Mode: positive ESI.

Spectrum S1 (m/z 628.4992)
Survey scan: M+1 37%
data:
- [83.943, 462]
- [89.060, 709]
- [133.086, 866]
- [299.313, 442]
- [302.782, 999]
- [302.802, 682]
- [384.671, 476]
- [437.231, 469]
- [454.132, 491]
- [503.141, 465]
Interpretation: Tentative composition C32H70NO10+. A better scan would help confirm this. Some main peaks are unassigned, so the spectrum may be mixed. It comes off at 16.8 min. CE 30.

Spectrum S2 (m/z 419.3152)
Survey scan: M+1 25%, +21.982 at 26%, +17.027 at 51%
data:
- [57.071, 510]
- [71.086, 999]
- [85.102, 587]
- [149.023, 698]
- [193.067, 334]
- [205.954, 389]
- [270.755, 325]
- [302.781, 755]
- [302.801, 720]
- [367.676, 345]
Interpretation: Likely formula C26H42O4 ([M+H]+, ion C26H43O4+). Some main peaks are unassigned, so the spectrum may be mixed. It comes off at 16.8 min. CE 30.

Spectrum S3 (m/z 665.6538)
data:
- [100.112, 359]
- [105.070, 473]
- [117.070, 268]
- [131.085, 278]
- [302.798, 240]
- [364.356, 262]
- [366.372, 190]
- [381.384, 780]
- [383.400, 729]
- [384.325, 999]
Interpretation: Tentative composition C42H85N2O3+. Estimated probability 0.61. The spectrum may be mixed. It comes off at 16.8 min. CE 30.
Possible structures for C42H84N2O3 [M+H]+ (probability): CCCCCCCCCCCCCCCCCC(=O)NCCCCCCNC(=O)CCCCCCCCCCC(O)CCCCCC (in silico) 15% | something else 85%
Fragment ions: 100.112: C6H14N+ | 105.070: C8H9+ | 117.070: C9H9+ | 131.085: C10H11+ | 381.384: C24H49N2O+ | 383.400: C24H51N2O+

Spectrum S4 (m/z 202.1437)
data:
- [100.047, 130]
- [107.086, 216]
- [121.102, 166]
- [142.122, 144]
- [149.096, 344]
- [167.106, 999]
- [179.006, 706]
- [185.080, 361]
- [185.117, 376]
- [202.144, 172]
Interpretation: Likely formula C10H16O3 ([M+NH4]+, ion C10H20NO3+). Estimated probability 0.79. The spectrum may be mixed. It comes off at 16.8 min. CE 30.
Fragment ions: 107.086: C8H11+ loss of C2H9NO3 | 121.102: C9H13+ loss of CH7NO3 | 149.096: C10H13O+ loss of 2 H2O + NH3 | 167.106: C10H15O2+ loss of H2O + NH3 | 185.117: C10H17O3+ loss of NH3 | 202.144: C10H20NO3+ precursor

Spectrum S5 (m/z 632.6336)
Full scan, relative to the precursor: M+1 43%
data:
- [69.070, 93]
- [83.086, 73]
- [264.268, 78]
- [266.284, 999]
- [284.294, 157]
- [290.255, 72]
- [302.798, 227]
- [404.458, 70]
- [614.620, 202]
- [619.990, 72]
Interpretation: Formula: undetermined. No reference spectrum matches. It comes off at 16.8 min. CE 30.

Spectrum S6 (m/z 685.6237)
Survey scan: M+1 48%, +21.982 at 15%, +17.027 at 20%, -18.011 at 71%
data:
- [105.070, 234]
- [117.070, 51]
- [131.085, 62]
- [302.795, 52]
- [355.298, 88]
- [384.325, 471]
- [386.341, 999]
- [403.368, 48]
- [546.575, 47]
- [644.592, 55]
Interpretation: Tentative composition C44H81N2O3+. It comes off at 16.9 min. CE 30.

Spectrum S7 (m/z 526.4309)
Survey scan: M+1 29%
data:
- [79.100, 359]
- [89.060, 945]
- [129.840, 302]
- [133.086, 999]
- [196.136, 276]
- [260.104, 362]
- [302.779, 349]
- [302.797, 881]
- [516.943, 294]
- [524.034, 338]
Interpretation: Composition C27H60NO8+; not identified further. A better scan would help confirm this. Some main peaks are unassigned, so the spectrum may be mixed. It comes off at 16.9 min. CE 30.

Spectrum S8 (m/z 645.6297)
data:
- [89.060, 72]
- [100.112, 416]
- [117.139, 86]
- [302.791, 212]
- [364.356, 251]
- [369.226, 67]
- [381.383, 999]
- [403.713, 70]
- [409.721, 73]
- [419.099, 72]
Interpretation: Formula: undetermined. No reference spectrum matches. The spectrum may be mixed. It comes off at 16.9 min. CE 30.

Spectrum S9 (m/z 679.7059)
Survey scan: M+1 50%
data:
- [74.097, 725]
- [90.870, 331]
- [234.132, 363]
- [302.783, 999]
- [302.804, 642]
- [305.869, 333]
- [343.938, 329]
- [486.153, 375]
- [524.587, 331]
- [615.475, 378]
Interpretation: Reads as inorganic or metal-containing ion. Estimated probability 0.65. It comes off at 16.9 min. CE 30.

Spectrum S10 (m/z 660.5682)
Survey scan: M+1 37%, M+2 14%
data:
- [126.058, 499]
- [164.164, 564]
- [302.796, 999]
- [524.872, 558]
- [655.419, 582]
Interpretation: Tentative composition C40H79KNO3+. Another ion of the same compound would help confirm this. Some main peaks are unassigned, so the spectrum may be mixed. It comes off at 16.9 min. CE 30.

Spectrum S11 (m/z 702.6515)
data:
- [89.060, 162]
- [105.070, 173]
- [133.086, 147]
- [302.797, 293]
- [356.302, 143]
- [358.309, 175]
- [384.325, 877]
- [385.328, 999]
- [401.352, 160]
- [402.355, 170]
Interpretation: Formula: undetermined. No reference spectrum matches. The spectrum may be mixed. It comes off at 16.9 min. CE 30.

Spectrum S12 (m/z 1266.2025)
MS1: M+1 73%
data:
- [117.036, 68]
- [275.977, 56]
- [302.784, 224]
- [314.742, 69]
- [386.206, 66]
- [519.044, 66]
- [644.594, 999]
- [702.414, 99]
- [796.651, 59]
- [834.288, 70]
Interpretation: Tentative composition C80H158N2NaO6+. Another ion of the same compound would help confirm this. Some main peaks are unassigned, so the spectrum may be mixed. It comes off at 16.9 min. CE 30.

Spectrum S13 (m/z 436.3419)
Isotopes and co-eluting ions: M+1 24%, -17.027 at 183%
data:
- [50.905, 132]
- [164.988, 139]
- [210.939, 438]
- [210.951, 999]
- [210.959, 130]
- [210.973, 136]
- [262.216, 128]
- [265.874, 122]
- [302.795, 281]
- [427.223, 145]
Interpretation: Tentative composition C26H46NO4+. Another ion of the same compound would help confirm this. Some main peaks are unassigned, so the spectrum may be mixed. It comes off at 16.9 min. CE 30.

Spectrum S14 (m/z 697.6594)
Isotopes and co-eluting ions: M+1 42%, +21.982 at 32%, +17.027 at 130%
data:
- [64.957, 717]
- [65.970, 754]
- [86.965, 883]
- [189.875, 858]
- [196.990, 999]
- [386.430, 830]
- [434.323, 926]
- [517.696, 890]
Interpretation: Reads as inorganic or metal-containing ion. Estimated probability 0.65. It comes off at 16.9 min. CE 30.

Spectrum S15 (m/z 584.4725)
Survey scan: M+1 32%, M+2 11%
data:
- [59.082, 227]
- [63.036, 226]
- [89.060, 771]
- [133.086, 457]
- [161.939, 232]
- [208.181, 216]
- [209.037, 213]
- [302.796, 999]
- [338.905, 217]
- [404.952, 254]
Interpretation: Likely formula C30H62O9 ([M+NH4]+, ion C30H66NO9+). Some main peaks are unassigned, so the spectrum may be mixed. It comes off at 16.9 min. CE 30.

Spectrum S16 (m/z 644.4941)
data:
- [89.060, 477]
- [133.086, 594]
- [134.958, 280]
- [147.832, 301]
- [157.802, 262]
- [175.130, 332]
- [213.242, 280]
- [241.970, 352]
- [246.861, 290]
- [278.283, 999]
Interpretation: Tentative composition C32H70NO11+. A better scan would help confirm this. The spectrum may be mixed. It comes off at 17.0 min. CE 30.

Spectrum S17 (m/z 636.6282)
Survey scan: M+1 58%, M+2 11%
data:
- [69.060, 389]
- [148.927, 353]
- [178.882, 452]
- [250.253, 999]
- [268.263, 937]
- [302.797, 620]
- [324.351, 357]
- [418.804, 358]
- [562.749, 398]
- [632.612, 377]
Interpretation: Probably Cer 41:1;O2, C41H81NO3, as [M+H]+. Some main peaks are unassigned, so the spectrum may be mixed. It comes off at 17.0 min. CE 30.

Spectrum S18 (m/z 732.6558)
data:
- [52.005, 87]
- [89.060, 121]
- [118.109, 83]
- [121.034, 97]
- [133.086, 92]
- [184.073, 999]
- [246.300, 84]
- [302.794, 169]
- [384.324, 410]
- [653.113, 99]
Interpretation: Formula: undetermined. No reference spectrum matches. The spectrum may be mixed. It comes off at 17.0 min. CE 30.

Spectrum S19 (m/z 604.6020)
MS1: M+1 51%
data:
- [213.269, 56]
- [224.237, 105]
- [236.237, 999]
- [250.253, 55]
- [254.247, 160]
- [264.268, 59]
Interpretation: Composition C40H78NO2+; not identified further. It comes off at 17.0 min. CE 30.

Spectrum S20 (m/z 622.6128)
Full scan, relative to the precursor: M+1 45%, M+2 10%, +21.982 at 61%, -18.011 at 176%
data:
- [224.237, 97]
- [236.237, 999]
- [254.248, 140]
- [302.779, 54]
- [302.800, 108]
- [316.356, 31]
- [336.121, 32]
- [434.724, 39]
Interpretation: Tentative composition C40H80NO3+. A better scan would help confirm this. It comes off at 17.0 min. CE 30.

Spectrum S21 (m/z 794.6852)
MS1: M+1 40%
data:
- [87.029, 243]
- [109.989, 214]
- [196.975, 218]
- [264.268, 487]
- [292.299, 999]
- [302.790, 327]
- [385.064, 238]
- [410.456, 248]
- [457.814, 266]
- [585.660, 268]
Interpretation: Tentative composition C48H92NO7+. It comes off at 17.0 min. CE 30.

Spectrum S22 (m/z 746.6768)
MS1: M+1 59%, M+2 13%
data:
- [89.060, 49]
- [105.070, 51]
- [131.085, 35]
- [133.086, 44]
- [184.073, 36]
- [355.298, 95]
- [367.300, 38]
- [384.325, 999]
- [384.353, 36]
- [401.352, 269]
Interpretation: Ranked ion formulas (unconfirmed): C44H93NO5P+ (score 0.15, explains 72%). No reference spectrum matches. It comes off at 17.0 min. CE 30.

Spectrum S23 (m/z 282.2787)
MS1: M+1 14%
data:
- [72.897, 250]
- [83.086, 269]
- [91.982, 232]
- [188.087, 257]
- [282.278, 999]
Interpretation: Composition C18H36NO+; not identified further. May be an in-source fragment. It comes off at 17.0 min. CE 30.

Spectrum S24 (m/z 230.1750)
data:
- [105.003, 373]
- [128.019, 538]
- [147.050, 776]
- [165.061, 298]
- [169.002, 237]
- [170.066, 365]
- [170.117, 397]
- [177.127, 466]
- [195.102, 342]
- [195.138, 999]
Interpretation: Tentative composition C12H24NO3+. Some main peaks are unassigned, so the spectrum may be mixed. The spectrum may be mixed. It comes off at 17.0 min. CE 30.

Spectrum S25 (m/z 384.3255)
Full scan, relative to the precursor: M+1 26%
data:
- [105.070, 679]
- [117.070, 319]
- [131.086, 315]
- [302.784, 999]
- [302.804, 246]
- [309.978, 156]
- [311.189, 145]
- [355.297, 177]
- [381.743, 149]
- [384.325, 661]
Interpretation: Formula: undetermined. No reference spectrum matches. It comes off at 17.1 min. CE 30.

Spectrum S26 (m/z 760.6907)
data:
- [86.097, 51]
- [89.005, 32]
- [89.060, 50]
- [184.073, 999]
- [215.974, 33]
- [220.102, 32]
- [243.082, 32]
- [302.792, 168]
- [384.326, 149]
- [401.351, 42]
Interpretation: Formula: undetermined. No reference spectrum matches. The spectrum may be mixed. It comes off at 17.1 min. CE 30.

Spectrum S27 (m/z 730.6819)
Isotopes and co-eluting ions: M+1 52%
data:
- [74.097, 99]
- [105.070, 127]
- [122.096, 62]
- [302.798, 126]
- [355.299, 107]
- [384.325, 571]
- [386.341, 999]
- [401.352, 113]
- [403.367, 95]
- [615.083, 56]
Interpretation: Ranked ion formulas (unconfirmed): C44H93NO4P+ (score 0.24, explains 53%). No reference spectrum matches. It comes off at 17.1 min. CE 30.

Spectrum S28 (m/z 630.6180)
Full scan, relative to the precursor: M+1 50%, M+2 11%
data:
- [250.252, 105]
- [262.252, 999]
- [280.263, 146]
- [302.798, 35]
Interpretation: Tentative composition C42H80NO2+. Another ion of the same compound would help confirm this. It comes off at 17.2 min. CE 30.

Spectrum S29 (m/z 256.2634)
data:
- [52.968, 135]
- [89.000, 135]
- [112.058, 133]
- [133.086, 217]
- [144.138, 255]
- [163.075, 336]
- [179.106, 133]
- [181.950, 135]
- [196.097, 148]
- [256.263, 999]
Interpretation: Tentative composition C16H34NO+. The call may need more than this one scan. Some main peaks are unassigned, so the spectrum may be mixed. The spectrum may be mixed. It comes off at 17.2 min. CE 30.

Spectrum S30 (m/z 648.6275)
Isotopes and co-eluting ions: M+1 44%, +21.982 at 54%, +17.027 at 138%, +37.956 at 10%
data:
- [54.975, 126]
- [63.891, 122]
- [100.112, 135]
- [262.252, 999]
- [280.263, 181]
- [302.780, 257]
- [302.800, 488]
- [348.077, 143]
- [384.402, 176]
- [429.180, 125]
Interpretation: Tentative composition C42H82NO3+. Some main peaks are unassigned, so the spectrum may be mixed. It comes off at 17.2 min. CE 30.

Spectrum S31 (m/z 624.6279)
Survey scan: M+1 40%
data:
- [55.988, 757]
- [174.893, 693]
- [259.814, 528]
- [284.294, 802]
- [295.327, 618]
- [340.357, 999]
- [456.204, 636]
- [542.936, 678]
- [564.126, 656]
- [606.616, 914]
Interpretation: Tentative composition C40H82NO3+. Some main peaks are unassigned, so the spectrum may be mixed. It comes off at 17.2 min. CE 30.

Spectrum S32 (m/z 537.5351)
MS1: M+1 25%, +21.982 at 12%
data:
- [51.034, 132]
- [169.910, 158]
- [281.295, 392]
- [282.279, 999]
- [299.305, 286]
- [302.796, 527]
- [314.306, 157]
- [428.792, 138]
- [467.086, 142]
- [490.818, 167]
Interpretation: Tentative composition C34H69N2O2+. A better scan would help confirm this. It comes off at 17.3 min. CE 30.

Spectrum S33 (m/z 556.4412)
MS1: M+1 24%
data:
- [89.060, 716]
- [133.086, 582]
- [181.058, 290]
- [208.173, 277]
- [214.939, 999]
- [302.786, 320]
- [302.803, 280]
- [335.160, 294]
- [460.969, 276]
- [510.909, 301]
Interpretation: Tentative composition C28H62NO9+. Some main peaks are unassigned, so the spectrum may be mixed. It comes off at 17.3 min. CE 30.

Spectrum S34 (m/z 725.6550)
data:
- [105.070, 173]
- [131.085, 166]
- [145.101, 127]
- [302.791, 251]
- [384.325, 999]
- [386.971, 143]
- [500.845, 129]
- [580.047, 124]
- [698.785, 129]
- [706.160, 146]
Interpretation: Formula: undetermined. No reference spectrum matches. The spectrum may be mixed. It comes off at 17.3 min. CE 30.

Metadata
MS platform: Thermo Q Exactive HF-X Orbitrap
Study design: Hep3B liver cells expressing wild type or I148M mutant PNPLA3 were grown with or without oleic acid to study effects on the cellular lipidome. The design crosses genotype with oleic acid supplementation, with three biological replicates and technical injections each.
Run type: pooled QC
Method: data-dependent MS2, positive mode
This injection: material: Hep3B Cells; chromatography: Reversed phase; Thermo Accucore C30 (150 x 2.1mm,2.6um)
Title: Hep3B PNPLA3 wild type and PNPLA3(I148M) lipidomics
